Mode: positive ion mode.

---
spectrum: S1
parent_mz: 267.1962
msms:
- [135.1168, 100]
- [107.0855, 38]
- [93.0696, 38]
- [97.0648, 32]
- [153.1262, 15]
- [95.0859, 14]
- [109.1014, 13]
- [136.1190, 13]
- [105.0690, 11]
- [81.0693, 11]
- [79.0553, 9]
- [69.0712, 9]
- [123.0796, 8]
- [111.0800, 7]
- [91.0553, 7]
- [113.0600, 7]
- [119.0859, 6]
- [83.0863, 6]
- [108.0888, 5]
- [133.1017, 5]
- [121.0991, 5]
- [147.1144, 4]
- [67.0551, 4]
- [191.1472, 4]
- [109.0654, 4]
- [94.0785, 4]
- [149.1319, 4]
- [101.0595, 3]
Likely formula C16H26O3 ([M+H]+, ion C16H27O3+). Confidence 0.82. Elutes at 215 s.
Assigned peaks: m/z 67.0551 C5H7+; m/z 81.0693 C6H9+ loss of C10H18O3; m/z 83.0863 C6H11+ loss of C10H16O3; m/z 93.0696 C7H9+ loss of C9H18O3; m/z 95.0859 C7H11+ loss of C9H16O3; m/z 97.0648 C6H9O+ loss of C10H18O2; m/z 105.0690 C8H9+ loss of C8H18O3; m/z 107.0855 C8H11+ loss of C8H16O3; m/z 109.1014 C8H13+ loss of C8H14O3; m/z 111.0800 C7H11O+ loss of C9H16O2; m/z 113.0600 C6H9O2+ loss of C10H18O; m/z 119.0859 C9H11+ loss of C7H16O3; m/z 123.0796 C8H11O+ loss of C8H16O2; m/z 133.1017 C10H13+ loss of C6H14O3; m/z 135.1168 C10H15+ loss of C6H12O3

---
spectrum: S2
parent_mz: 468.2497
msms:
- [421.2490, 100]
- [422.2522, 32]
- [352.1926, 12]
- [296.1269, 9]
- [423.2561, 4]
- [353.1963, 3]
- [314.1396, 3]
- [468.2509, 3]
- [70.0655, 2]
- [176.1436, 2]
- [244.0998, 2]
Likely formula C26H33N3O5 ([M+H]+, ion C26H34N3O5+). Elutes at 193 s.

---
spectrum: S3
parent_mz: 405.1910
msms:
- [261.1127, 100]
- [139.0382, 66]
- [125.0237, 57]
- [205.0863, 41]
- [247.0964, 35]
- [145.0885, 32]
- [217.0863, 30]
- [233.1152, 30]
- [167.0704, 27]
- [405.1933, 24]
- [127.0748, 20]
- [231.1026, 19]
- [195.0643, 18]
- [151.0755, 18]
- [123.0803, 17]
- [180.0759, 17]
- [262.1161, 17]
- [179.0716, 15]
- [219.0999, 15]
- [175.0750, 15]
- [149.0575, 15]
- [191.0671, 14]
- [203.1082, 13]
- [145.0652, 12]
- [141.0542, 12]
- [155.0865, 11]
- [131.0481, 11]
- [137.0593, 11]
[M+H]+ of C22H28O7; a weak lead is COc1cc(=O)oc(C=CC=CC=CC2OC3(C)C(C)OC(C)(C2O)C3O)c1C or something close to it. Confidence 0.50. Elutes at 225 s.
Assigned peaks: m/z 123.0803 C8H11O+; m/z 125.0237 C6H5O3+; m/z 127.0748 C7H11O2+; m/z 139.0382 C7H7O3+; m/z 141.0542 C7H9O3+; m/z 145.0652 C10H9O+; m/z 151.0755 C9H11O2+; m/z 155.0865 C12H11+; m/z 167.0704 C9H11O3+; m/z 175.0750 C11H11O2+; m/z 195.0643 C10H11O4+; m/z 205.0863 C12H13O3+; m/z 217.0863 C13H13O3+ loss of C9H16O4; m/z 247.0964 C14H15O4+ loss of C8H14O3; m/z 261.1127 C15H17O4+ loss of C7H12O3; m/z 405.1933 C22H29O7+ precursor
Possible structures for C22H28O7 [M+H]+ (probability): COc1cc(=O)oc(C=CC=CC=CC2OC3(C)C(C)OC(C)(C2O)C3O)c1C: 0.30; COc1cc(C=CC=CC=CC2(C)OC3(C)C(C)OC(C)(C2O)C3O)oc(=O)c1: 0.13; Asteltoxin C, COc1cc(=O)oc(C=CC=CC=CC2OC3OC(C)C(C)(O)C3(C)C2O)c1C: 0.06; something else: 0.51

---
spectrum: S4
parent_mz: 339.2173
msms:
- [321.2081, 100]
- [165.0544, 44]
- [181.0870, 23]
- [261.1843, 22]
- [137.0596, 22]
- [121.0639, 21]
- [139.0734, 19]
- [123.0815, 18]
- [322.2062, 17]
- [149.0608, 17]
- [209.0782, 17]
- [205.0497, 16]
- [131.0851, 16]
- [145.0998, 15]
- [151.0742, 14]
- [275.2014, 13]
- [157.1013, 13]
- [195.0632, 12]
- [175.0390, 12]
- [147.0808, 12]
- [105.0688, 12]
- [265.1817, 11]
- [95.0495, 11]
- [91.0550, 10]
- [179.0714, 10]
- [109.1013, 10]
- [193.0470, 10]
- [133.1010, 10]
Tentative composition C19H31O5+. Elutes at 219 s.

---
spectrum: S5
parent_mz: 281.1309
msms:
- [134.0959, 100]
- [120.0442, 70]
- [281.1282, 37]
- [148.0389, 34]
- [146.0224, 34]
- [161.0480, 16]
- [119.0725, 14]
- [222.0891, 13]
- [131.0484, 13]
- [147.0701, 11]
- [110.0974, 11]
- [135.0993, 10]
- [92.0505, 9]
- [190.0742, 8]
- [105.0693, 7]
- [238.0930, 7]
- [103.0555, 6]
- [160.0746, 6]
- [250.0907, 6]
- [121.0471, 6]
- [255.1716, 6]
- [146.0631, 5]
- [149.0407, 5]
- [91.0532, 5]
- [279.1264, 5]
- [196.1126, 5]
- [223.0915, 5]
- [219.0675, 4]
Small ions: 148.0389 C8H6NO2+, 134.0959 C9H12N+. No formula scored well. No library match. Elutes at 218 s.

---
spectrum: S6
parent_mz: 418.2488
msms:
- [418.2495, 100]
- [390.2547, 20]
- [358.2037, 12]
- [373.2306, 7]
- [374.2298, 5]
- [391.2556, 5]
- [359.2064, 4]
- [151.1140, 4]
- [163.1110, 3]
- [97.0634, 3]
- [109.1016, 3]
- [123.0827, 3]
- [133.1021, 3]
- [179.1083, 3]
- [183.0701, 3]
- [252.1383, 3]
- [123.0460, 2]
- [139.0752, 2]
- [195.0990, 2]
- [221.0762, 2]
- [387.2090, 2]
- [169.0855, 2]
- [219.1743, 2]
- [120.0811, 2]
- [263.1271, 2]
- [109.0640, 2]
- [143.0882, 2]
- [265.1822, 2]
Likely formula C26H31N3O2 ([M+H]+, ion C26H32N3O2+). This scan alone may not settle the call. Confidence 0.84. Elutes at 216 s.
Assigned peaks: m/z 109.0640 C7H9O+; m/z 109.1016 C8H13+; m/z 120.0811 C8H10N+; m/z 133.1021 C10H13+; m/z 139.0752 C8H11O2+; m/z 163.1110 C11H15O+; m/z 169.0855 C7H11N3O2+•; m/z 219.1743 C15H23O+ loss of C11H9N3O; m/z 252.1383 C17H18NO+ loss of C9H14N2O; m/z 358.2037 C24H26N2O+•; m/z 390.2547 C25H32N3O+ loss of CO; m/z 418.2495 C26H32N3O2+ precursor
Possible structures for C26H31N3O2 [M+H]+ (probability): 6-epi-Stephacidin A, CC1(C)C=Cc2c(ccc3c4c([nH]c23)C(C)(C)C2CC35CCCN3CC2(C4)NC5=O)O1: 0.25; CC(C)=CC(=O)c1cccc2c3c([nH]c12)C(C)(C)C1CC24CCCN2CC1(C3)NC4=O: 0.12; CC1(C)C=Cc2cc3c4c([nH]c3cc2O1)C(C)(C)C1CC23CCCN2CC1(C4)NC3=O (in silico): 0.03; something else: 0.60

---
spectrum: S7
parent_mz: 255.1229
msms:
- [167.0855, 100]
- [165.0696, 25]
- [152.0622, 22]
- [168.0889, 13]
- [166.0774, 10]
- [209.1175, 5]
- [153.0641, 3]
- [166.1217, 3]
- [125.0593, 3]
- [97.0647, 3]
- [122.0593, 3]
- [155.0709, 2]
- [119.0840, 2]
Tentative composition C13H19O5+. This scan alone may not settle the call. Elutes at 203 s.

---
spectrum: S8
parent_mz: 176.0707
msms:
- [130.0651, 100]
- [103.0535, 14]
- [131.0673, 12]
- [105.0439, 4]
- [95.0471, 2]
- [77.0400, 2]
Likely Indole-3-acetic acid, O=C(O)Cc1c[nH]c2ccccc12 (C10H9NO2, [M+H]+). Confidence 0.71. Elutes at 184 s.
Assigned peaks: m/z 103.0535 C8H7+ loss of C2H3NO2; m/z 130.0651 C9H8N+ indolylmethyl (quinolinium)
Possible structures for C10H9NO2 [M+H]+ (probability): Indole-3-acetic acid, O=C(O)Cc1c[nH]c2ccccc12: 0.71; something else: 0.29

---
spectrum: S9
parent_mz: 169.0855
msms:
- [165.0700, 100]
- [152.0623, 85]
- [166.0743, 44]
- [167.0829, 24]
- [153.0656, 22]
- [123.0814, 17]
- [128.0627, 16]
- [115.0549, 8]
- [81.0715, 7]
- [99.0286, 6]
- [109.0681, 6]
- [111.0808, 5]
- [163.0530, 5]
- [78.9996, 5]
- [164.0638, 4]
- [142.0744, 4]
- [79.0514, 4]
Tentative composition C9H13O3+. This scan alone may not settle the call. Some main peaks are unassigned, so the spectrum may be mixed. Elutes at 201 s.

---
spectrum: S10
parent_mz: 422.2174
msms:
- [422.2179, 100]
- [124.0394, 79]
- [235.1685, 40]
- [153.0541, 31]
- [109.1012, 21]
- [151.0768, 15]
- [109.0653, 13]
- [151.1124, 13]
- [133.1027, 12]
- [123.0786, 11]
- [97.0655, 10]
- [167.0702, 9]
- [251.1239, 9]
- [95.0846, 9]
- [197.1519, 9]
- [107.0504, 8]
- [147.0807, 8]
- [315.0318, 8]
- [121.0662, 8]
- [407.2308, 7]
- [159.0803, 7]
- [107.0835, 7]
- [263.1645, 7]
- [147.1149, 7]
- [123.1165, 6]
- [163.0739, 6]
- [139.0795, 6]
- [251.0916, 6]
Small ions: 124.0394 C6H6NO2+, 123.1165 C9H15+, 109.1012 C8H13+. No formula scored well. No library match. Elutes at 210 s.

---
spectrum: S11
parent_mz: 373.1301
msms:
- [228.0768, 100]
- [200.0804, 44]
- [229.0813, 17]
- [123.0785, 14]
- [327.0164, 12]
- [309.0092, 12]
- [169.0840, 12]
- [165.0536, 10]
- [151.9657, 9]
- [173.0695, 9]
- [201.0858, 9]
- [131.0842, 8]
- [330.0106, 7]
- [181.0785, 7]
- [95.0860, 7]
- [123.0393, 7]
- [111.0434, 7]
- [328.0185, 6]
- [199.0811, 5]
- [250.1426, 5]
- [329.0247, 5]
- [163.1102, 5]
[M+H]+ of C21H16N4O3; a weak lead is Alantrypinone, CC12NC(=O)C(CC13C(=O)Nc1ccccc13)n1c2nc2ccccc2c1=O or something close to it. This scan alone may not settle the call. Confidence 0.54. Elutes at 190 s.
Assigned peaks: m/z 111.0434 C6H7O2+; m/z 123.0785 C6H9N3+•; m/z 228.0768 C12H10N3O2+ loss of C9H7NO
Possible structures for C21H16N4O3 [M+H]+ (probability): Alantrypinone, CC12NC(=O)C(CC13C(=O)Nc1ccccc13)n1c2nc2ccccc2c1=O: 0.37; something else: 0.63

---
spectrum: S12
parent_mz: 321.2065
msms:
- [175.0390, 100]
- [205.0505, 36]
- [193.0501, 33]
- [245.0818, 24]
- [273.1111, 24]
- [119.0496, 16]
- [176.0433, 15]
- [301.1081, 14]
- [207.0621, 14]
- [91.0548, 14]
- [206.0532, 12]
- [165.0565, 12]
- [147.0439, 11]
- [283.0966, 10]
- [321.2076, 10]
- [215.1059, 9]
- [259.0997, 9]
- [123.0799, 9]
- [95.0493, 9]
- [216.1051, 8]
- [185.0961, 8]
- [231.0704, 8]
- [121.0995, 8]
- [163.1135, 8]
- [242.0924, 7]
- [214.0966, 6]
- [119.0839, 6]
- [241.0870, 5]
Tentative composition C19H29O4+. Confidence 0.90. Elutes at 220 s.
Assigned peaks: m/z 91.0548 C7H7+; m/z 95.0493 C6H7O+; m/z 119.0496 C8H7O+; m/z 123.0799 C8H11O+ loss of C11H18O3; m/z 147.0439 C9H7O2+ loss of C10H22O2; m/z 175.0390 C10H7O3+ loss of C9H22O; m/z 193.0501 C10H9O4+ loss of C9H20; m/z 321.2076 C19H29O4+ precursor

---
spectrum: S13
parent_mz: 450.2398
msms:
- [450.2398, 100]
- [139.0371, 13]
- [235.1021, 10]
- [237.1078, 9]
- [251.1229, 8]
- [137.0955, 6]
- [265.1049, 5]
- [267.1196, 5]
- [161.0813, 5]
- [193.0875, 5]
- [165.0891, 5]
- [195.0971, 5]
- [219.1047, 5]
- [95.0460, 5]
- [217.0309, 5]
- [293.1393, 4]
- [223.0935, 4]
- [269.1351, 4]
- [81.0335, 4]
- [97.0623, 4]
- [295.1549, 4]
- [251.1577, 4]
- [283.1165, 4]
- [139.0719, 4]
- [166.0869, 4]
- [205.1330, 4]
Tentative composition C26H32N3O4+. Another ion of the same compound would help confirm this. Elutes at 196 s.

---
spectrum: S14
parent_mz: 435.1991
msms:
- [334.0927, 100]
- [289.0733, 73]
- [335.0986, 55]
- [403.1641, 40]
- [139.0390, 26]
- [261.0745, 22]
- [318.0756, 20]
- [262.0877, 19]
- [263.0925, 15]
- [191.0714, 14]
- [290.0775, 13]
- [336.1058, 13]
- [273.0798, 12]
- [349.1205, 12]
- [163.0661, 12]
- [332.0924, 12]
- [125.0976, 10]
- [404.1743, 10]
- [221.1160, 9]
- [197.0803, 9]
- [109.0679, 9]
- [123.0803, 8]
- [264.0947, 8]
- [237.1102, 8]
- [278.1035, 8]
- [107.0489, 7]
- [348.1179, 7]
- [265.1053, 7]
Small ions: 139.0390 C7H7O3+, 123.0803 C8H11O+, 107.0489 C7H7O+. No formula scored well. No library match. Elutes at 199 s.

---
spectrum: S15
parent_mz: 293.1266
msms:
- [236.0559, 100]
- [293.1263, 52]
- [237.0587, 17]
Likely Quinolactacin A, CCC(C)C1N=C(O)c2c1n(C)c1ccccc1c2=O (C16H18N2O2, [M+Na]+). Confidence 0.74. Elutes at 186 s.
Assigned peaks: m/z 236.0559 C12H9N2NaO2+•; m/z 293.1263 C16H18N2NaO2+ precursor
Possible structures for C16H18N2O2 [M+Na]+ (probability): Quinolactacin A, CCC(C)C1N=C(O)c2c1n(C)c1ccccc1c2=O: 0.74; Quinolactacin E, CC(C)CC1NC(=O)c2c1n(C)c1ccccc1c2=O: 0.04; something else: 0.22

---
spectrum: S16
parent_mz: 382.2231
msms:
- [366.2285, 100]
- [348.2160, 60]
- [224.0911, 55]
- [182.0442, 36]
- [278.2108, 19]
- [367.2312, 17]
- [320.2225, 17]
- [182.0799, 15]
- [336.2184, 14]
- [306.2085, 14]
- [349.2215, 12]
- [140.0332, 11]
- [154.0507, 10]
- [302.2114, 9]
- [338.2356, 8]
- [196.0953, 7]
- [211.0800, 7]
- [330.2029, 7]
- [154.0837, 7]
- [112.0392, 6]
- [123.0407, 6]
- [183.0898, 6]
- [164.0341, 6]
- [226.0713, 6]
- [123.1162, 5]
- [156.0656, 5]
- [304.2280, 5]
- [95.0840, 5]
Likely formula C20H31NO6 ([M+H]+, ion C20H32NO6+). Elutes at 228 s.

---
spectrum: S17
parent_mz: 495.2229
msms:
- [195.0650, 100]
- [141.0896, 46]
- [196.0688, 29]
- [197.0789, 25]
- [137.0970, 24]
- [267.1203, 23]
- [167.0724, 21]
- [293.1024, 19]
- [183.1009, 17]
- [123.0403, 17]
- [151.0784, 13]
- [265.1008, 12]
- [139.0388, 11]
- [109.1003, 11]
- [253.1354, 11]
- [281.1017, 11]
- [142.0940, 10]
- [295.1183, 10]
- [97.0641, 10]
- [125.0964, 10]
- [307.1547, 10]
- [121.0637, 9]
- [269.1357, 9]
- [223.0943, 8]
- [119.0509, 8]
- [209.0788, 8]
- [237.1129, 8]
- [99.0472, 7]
Small ions: 139.0388 C7H7O3+, 125.0964 C8H13O+. No formula scored well. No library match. Elutes at 212 s.

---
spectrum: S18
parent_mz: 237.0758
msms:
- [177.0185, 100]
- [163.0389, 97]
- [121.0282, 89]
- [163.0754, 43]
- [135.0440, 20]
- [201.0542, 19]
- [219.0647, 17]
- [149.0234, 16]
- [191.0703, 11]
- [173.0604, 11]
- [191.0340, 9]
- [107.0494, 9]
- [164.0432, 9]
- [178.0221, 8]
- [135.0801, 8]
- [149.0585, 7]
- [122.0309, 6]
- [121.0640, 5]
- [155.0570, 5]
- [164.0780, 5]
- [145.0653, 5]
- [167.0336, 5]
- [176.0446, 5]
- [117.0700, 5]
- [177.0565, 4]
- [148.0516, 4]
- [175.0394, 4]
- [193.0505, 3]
Tentatively Orthosporin, CC(O)Cc1cc2cc(O)cc(O)c2c(=O)o1 (C12H12O5, [M+H]+). Likely class: Isocoumarins and derivatives. Confidence 0.69. Elutes at 189 s.
Assigned peaks: m/z 107.0494 C7H7O+ loss of C5H6O4; m/z 117.0700 C9H9+ loss of C3H4O5; m/z 121.0282 C7H5O2+ loss of C5H8O3; m/z 121.0640 C8H9O+ loss of C4H4O4; m/z 135.0440 C8H7O2+ loss of C4H6O3; m/z 135.0801 C9H11O+ loss of C3H2O4; m/z 145.0653 C10H9O+ loss of C2H4O4; m/z 149.0234 C8H5O3+ loss of C4H8O2; m/z 163.0389 C9H7O3+ loss of C3H6O2; m/z 163.0754 C10H11O2+ loss of C2H2O3; m/z 167.0336 C8H7O4+ loss of C4H6O; m/z 173.0604 C11H9O2+ loss of CH2O2 + H2O; m/z 177.0185 C9H5O4+ loss of C3H8O; m/z 191.0340 C10H7O4+ loss of C2H6O; m/z 191.0703 C11H11O3+ loss of CH2O2; m/z 201.0542 C12H9O3+ loss of 2 H2O; m/z 219.0647 C12H11O4+ loss of H2O
Possible structures for C12H12O5 [M+H]+ (probability): Orthosporin, CC(O)Cc1cc2cc(O)cc(O)c2c(=O)o1: 0.69; something else: 0.31

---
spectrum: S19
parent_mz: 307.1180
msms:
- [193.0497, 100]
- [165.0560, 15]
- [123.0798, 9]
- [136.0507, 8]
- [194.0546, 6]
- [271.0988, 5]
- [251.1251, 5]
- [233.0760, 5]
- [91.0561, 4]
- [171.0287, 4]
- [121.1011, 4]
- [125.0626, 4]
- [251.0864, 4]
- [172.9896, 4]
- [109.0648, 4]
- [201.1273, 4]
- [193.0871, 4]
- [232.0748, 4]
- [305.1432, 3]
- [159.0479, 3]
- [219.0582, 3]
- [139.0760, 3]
[M+H]+ of C16H18O6; a weak lead is 6-O-Desmethyl-mycophenolic acid, CC(=CCc1c(O)c(C)c2c(c1O)C(=O)OC2)CCC(=O)O or something close to it. Confidence 0.51. Elutes at 216 s.
Assigned peaks: m/z 123.0798 C8H11O+ loss of C8H8O5; m/z 193.0497 C10H9O4+ loss of C6H10O2
Possible structures for C16H18O6 [M+H]+ (probability): 6-O-Desmethyl-mycophenolic acid, CC(=CCc1c(O)c(C)c2c(c1O)C(=O)OC2)CCC(=O)O: 0.44; COc1cc2c(c(O)c1CC=C(C)CCC(=O)O)C(=O)OC2: 0.08; Cc1c2c(c(O)c3c1OC(C)(CCC(=O)O)CC3)C(=O)OC2: 0.05; something else: 0.43

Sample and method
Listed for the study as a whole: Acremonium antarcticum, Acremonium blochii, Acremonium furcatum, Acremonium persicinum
Instrument: impact HD
Preparation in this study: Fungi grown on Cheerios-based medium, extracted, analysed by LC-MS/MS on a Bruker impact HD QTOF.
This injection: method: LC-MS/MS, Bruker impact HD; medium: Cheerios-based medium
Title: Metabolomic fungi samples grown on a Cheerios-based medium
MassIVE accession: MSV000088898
